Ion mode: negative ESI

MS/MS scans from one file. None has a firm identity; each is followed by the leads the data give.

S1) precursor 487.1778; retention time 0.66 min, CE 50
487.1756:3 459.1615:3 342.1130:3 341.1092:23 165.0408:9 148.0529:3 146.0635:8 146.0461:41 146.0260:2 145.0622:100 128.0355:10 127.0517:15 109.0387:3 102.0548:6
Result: By mass alone: 146.0461 C5H8NO4-, 145.0622 C5H9N2O3-, 128.0355 C5H6NO3-, 127.0517 C5H7N2O2-. Formula: undetermined. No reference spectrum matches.

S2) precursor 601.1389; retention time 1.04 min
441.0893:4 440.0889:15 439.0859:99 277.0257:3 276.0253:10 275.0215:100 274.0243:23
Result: Neutral losses: C6H10O5 to 439.0859. Formula candidates: C19H30N4O16P- (100% of fragment height). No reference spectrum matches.

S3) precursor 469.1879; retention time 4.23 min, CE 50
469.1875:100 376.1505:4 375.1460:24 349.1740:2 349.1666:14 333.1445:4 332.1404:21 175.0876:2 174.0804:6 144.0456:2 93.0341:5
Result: Ion C27H25N4O4-, likely [M-H]- of C27H26N4O4; structure open.
Peak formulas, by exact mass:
469.1875 C27H25N4O4- (precursor)
375.1460 C21H19N4O3- (C6H6O lost)
349.1666 C20H21N4O2- (C7H4O2 lost)
332.1404 C20H18N3O2- (C7H7NO2 lost)
175.0876 C10H11N2O-
174.0804 C10H10N2O-•
144.0456 C9H6NO-
93.0341 C6H5O-

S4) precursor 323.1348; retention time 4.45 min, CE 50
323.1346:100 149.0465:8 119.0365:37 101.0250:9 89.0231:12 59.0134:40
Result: Ion C13H23O9-, likely [M-H]- of C13H24O9; structure open.
Peak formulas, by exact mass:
323.1346 C13H23O9- (precursor)
149.0465 C5H9O5- (C8H14O4 lost)
101.0250 C4H5O3-
59.0134 C2H3O2-
Candidates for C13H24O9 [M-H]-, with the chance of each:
CC1OC(CCC2OC(O)C(O)C(O)C2O)C(O)C(O)C1O: 0.28
COC1CC(O)C(O)C(COC2CC(O)C(O)C(CO)O2)O1: 0.12
COC1C(O)OC(C)CC1OC1OC(CO)C(O)C(O)C1O: 0.07
COC(CC=O)C(OC1OC(CO)C(O)C(O)C1O)C(C)O: 0.05
other: 0.48

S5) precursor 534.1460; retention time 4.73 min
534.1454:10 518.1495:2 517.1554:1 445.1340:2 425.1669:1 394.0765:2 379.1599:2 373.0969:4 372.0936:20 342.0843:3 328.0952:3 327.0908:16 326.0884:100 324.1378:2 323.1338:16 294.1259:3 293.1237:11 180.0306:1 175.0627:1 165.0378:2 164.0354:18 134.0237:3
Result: Ion C21H28NO15-, likely [M-H]- of C21H29NO15; structure open. Class: Benzoxazines. A better scan would help confirm this.
Peak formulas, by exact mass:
534.1454 C21H28NO15- (precursor)
372.0936 C15H18NO10- (C6H10O5 lost)
326.0884 C14H16NO8-
293.1237 C12H21O8-
164.0354 C8H6NO3-
Candidates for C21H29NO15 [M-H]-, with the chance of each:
DIBOA dihexose, COc1ccc2c(c1)OC(OC1OC(CO)C(O)C(OC3OC(CO)C(O)C(O)C3O)C1O)C(=O)N2O: 0.06
COc1ccc2c(c1)OC(OC1OC(COC3OC(CO)C(O)C(O)C3O)C(O)C(O)C1O)C(=O)N2O (in silico): 0.04
COc1ccc2c(c1)OC(OC1OC(CO)C(O)C(O)C1O)C(=O)N2OC1OC(CO)C(O)C(O)C1O: 0.03
other: 0.87

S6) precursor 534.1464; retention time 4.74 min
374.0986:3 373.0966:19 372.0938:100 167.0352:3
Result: Ion C21H28NO15-, likely [M-H]- of C21H29NO15; structure open. A better scan would help confirm this.
Peak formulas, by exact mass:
372.0938 C15H18NO10- (C6H10O5 lost)
Candidates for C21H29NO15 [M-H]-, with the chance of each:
DIBOA dihexose, COc1ccc2c(c1)OC(OC1OC(CO)C(O)C(OC3OC(CO)C(O)C(O)C3O)C1O)C(=O)N2O: 0.06
COc1ccc2c(c1)OC(OC1OC(COC3OC(CO)C(O)C(O)C3O)C(O)C(O)C1O)C(=O)N2O (in silico): 0.04
COc1ccc2c(c1)OC(OC1OC(CO)C(O)C(O)C1O)C(=O)N2OC1OC(CO)C(O)C(O)C1O: 0.03
other: 0.87

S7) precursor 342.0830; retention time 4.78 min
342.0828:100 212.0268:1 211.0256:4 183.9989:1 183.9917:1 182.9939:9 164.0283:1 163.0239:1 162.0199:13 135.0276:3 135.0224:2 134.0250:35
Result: [M-H]- of C14H17NO9; probably DIBOA + O-Hex, O=C1C(OC2OC(CO)C(O)C(O)C2O)Oc2ccccc2N1O or a near isomer.
Peak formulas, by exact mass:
342.0828 C14H16NO9- (precursor)
211.0256 C9H7O6- (C5H9NO3 lost)
134.0250 C7H4NO2-
Candidates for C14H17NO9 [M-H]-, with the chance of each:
DIBOA + O-Hex, O=C1C(OC2OC(CO)C(O)C(O)C2O)Oc2ccccc2N1O: 0.45
O=C1C(OC2C(CO)OC(O)C(O)C2O)Oc2ccccc2N1O: 0.07
other: 0.48

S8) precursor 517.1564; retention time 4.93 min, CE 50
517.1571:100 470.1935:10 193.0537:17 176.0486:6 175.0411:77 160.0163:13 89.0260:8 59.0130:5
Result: Tentative composition C22H29O14-. A better scan would help confirm this.

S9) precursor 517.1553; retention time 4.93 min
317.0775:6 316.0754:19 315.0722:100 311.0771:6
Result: Tentative composition C22H29O14-. A better scan would help confirm this.
Peak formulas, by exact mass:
315.0722 C13H15O9-
311.0771 C14H15O8-

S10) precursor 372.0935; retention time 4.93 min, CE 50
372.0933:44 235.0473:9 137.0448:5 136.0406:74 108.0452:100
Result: Tentative composition C15H18NO10-.
Peak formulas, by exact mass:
372.0933 C15H18NO10- (precursor)
136.0406 C7H6NO2-
108.0452 C6H6NO-

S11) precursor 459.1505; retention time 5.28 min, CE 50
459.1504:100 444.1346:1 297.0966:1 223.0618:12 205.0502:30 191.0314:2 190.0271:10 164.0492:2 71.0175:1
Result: Ion C20H27O12-, likely [M-H]- of C20H28O12; structure open.
Peak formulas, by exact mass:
459.1504 C20H27O12- (precursor)
223.0618 C11H11O5-
205.0502 C11H9O4-
190.0271 C10H6O4-•

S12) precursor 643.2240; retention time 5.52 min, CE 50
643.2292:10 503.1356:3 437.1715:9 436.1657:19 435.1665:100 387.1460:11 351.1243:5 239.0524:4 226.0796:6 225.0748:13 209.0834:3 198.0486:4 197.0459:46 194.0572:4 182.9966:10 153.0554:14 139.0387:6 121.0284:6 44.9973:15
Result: [M+HCOO]- of C28H38O14; a weak lead is COc1cc(C=CCO)cc(OC)c1OC(CO)C(O)c1cc(OC)c(OC2OC(CO)C(O)C(O)C2O)c(OC)c1 or something close to it. Class: Lignan glycosides.
Peak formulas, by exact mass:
643.2292 C29H39O16- (precursor)
435.1665 C22H27O9-
387.1460 C21H23O7-
351.1243 C21H19O5-
197.0459 C9H9O5-
153.0554 C8H9O3-
44.9973 CHO2-
Candidates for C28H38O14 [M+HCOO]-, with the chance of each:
COc1cc(C=CCO)cc(OC)c1OC(CO)C(O)c1cc(OC)c(OC2OC(CO)C(O)C(O)C2O)c(OC)c1: 0.41
COc1cc(C2OC(c3cc(OC)c(OC4OC(CO)C(O)C(O)C4O)c(OC)c3)C(CO)C2CO)cc(OC)c1O: 0.07
COc1cc(OC(CO)C(O)c2cc(OC)c(OC3OC(CO)C(O)C(O)C3O)c(OC)c2)c(OC)cc1C=CCO: 0.05
other: 0.47

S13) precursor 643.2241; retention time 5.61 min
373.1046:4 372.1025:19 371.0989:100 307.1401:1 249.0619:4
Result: Ion C29H39O16-, likely [M+HCOO]- of C28H38O14; structure open. Class: Lignan glycosides. A better scan would help confirm this.
Peak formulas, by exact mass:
371.0989 C16H19O10-
Candidates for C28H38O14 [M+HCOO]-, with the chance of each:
COc1cc(C=CCO)cc(OC)c1OC(CO)C(O)c1cc(OC)c(OC2OC(CO)C(O)C(O)C2O)c(OC)c1: 0.37
COc1cc(C2OC(c3cc(OC)c(OC4OC(CO)C(O)C(O)C4O)c(OC)c3)C(CO)C2CO)cc(OC)c1O: 0.06
COc1cc(OC(CO)C(O)c2cc(OC)c(OC3OC(CO)C(O)C(O)C3O)c(OC)c2)c(OC)cc1C=CCO: 0.05
other: 0.52

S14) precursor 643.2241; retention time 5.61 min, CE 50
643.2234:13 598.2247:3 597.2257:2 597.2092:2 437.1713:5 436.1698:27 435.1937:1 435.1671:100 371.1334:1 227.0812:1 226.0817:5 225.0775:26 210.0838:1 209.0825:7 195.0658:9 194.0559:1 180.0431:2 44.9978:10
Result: [M+HCOO]- of C28H38O14; a weak lead is COc1cc(C=CCO)cc(OC)c1OC(CO)C(O)c1cc(OC)c(OC2OC(CO)C(O)C(O)C2O)c(OC)c1 or something close to it. Class: Lignan glycosides.
Peak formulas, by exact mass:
643.2234 C29H39O16- (precursor)
435.1671 C22H27O9-
225.0775 C11H13O5-
209.0825 C11H13O4-
195.0658 C10H11O4-
44.9978 CHO2-
Candidates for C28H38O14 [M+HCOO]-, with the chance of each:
COc1cc(C=CCO)cc(OC)c1OC(CO)C(O)c1cc(OC)c(OC2OC(CO)C(O)C(O)C2O)c(OC)c1: 0.41
COc1cc(C2OC(c3cc(OC)c(OC4OC(CO)C(O)C(O)C4O)c(OC)c3)C(CO)C2CO)cc(OC)c1O: 0.07
COc1cc(OC(CO)C(O)c2cc(OC)c(OC3OC(CO)C(O)C(O)C3O)c(OC)c2)c(OC)cc1C=CCO: 0.05
other: 0.47

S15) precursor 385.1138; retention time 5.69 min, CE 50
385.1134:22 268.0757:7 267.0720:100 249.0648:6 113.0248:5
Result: Tentative composition C17H21O10-.
Peak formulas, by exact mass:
385.1134 C17H21O10- (precursor)
267.0720 C9H15O9- (C8H6O lost)
113.0248 C5H5O3-

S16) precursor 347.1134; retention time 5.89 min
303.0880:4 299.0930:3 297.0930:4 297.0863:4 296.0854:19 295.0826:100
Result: Tentative composition C18H19O7-.
Peak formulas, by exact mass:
295.0826 C14H15O7- (C4H4 lost)

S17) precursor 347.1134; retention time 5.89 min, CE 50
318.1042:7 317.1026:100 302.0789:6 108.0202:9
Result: Ion C18H19O7-, likely [M-H]- of C18H20O7; structure open.
Peak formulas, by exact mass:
317.1026 C17H17O6- (CH2O lost)

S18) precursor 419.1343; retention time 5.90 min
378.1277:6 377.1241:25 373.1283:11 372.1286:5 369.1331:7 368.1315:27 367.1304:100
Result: Tentative composition C21H23O9-. A better scan would help confirm this. Some main peaks are unassigned, so the spectrum may be mixed.

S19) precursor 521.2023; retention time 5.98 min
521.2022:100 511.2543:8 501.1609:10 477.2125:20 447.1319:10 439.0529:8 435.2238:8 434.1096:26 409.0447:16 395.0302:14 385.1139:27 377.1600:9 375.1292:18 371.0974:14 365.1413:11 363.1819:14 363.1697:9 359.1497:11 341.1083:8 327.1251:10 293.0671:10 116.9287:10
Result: Composition C26H33O11-; not identified further. A better scan would help confirm this.

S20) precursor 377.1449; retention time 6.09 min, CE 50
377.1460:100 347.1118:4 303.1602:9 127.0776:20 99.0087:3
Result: Composition C16H25O10-; not identified further. A better scan would help confirm this.

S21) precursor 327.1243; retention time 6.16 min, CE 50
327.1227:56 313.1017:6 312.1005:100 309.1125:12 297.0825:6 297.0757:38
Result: Ion C19H19O5-, likely [M-H]- of C19H20O5; structure open.
Peak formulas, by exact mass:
327.1227 C19H19O5- (precursor)
312.1005 C18H16O5-•
309.1125 C19H17O4- (H2O lost)

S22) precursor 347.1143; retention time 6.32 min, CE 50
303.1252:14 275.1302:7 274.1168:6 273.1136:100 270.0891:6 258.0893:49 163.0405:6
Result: Tentative composition C18H19O7-. Another ion of the same compound would help confirm this.
Peak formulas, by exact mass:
273.1136 C16H17O4- (C2H2O3 lost)
258.0893 C15H14O4-•
163.0405 C9H7O3- (C9H12O4 lost)
